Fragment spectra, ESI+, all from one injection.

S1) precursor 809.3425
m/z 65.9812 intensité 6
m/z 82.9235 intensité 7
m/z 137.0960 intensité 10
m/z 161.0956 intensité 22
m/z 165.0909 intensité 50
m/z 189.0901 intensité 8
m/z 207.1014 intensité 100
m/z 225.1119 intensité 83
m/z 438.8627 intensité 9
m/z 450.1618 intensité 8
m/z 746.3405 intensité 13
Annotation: Tentative composition C36H57O20+. Another ion of the same compound would help confirm this. Confidence 0.55. Retention 4.4 min.
Annotated peaks: 225.1119 C12H17O4+; 207.1014 C12H15O3+; 165.0909 C10H13O2+; 161.0956 C11H13O+; 137.0960 C9H13O+

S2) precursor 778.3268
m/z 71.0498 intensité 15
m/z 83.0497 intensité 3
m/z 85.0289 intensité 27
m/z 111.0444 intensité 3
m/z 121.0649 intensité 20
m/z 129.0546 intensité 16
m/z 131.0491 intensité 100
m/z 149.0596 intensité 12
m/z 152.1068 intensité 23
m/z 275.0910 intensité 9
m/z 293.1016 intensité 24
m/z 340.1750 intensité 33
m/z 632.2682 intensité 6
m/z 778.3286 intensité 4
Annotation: Tentative composition C38H52NO16+. Confidence 0.51. Retention 4.4 min.
Annotated peaks: 778.3286 C38H52NO16+ (precursor); 340.1750 C17H26NO6+; 293.1016 C15H17O6+; 275.0910 C15H15O5+; 152.1068 C9H14NO+; 149.0596 C9H9O2+; 131.0491 C9H7O+; 129.0546 C6H9O3+; 121.0649 C8H9O+; 85.0289 C4H5O2+; 71.0498 C4H7O+

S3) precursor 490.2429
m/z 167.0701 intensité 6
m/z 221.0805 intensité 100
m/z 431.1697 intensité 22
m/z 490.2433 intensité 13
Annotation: Tentative composition C26H36NO8+. Confidence 0.52. Retention 4.4 min.
Annotated peaks: 490.2433 C26H36NO8+ (precursor); 431.1697 C23H27O8+ loss of C3H9N; 221.0805 C12H13O4+; 167.0701 C9H11O3+

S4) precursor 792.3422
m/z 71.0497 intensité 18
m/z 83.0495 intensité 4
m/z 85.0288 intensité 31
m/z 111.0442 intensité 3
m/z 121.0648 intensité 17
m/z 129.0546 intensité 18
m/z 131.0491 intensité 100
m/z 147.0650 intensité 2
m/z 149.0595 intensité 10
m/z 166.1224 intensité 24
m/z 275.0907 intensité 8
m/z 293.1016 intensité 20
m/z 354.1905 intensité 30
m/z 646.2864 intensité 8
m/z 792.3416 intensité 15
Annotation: Small ions: 85.0288 C4H5O2+, 71.0497 C4H7O+. Retention 4.4 min.

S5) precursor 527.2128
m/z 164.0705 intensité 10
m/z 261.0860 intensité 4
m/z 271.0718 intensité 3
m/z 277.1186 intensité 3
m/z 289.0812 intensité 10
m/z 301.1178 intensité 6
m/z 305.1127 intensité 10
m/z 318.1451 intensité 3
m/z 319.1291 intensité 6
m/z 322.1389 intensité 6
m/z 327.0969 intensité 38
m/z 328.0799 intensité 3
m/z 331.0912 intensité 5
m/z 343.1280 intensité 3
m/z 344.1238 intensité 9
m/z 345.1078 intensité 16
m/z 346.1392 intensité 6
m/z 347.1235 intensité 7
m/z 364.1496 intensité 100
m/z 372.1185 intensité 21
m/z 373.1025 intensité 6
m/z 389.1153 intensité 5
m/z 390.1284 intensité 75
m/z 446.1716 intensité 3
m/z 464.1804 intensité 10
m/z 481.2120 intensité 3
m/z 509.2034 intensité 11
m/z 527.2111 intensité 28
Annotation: Ion C26H31N4O8+, likely [M+H]+ of C26H30N4O8; structure open. Confidence 0.86. Retention 4.5 min.
Annotated peaks: 527.2111 C26H31N4O8+ (precursor); 509.2034 C26H29N4O7+ loss of H2O; 464.1804 C25H26N3O6+ loss of CH5NO2; 390.1284 C18H20N3O7+; 373.1025 C18H17N2O7+; 372.1185 C18H18N3O6+; 364.1496 C17H22N3O6+; 347.1235 C17H19N2O6+; 346.1392 C17H20N3O5+; 345.1078 C17H17N2O6+; 344.1238 C17H18N3O5+; 331.0912 C16H15N2O6+; 327.0969 C17H15N2O5+; 322.1389 C15H20N3O5+; 319.1291 C16H19N2O5+; 305.1127 C15H17N2O5+; 301.1178 C16H17N2O4+; 289.0812 C14H13N2O5+; 261.0860 C13H13N2O4+; 164.0705 C9H10NO2+

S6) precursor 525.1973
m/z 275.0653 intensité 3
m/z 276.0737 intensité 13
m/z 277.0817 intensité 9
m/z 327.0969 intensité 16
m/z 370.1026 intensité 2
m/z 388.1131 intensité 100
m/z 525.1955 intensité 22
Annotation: The ion is C25H33O12+. This scan alone may not settle the call. Retention 4.5 min.

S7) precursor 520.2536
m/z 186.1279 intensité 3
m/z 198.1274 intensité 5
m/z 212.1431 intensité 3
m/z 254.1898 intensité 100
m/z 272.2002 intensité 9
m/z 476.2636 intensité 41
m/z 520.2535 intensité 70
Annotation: Candidate ion formulas, none certain: C27H38NO9+ (score 0.84, explains 100%). Assuming C27H38NO9+: assigned ions: 476.2636 C26H38NO7+, 272.2002 C18H26NO+, 254.1898 C18H24N+, 198.1274 C14H16N+. Neutral losses: CO2 to 476.2636. Retention 4.5 min.

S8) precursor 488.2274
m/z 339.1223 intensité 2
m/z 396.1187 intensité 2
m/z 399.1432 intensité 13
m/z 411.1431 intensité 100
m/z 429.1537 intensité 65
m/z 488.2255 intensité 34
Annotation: Tentative composition C26H34NO8+. Another ion of the same compound would help confirm this. Confidence 0.64. Retention 4.5 min.
Annotated peaks: 488.2255 C26H34NO8+ (precursor); 429.1537 C23H25O8+ loss of C3H9N; 411.1431 C23H23O7+ loss of C3H11NO; 399.1432 C22H23O7+ loss of C4H11NO

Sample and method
Sample origin: Selaginella kraussiana
Instrument: Orbitrap Fusion
Setting: botanical garden, adult live plants
Data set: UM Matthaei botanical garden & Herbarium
Keywords: Plant peptides
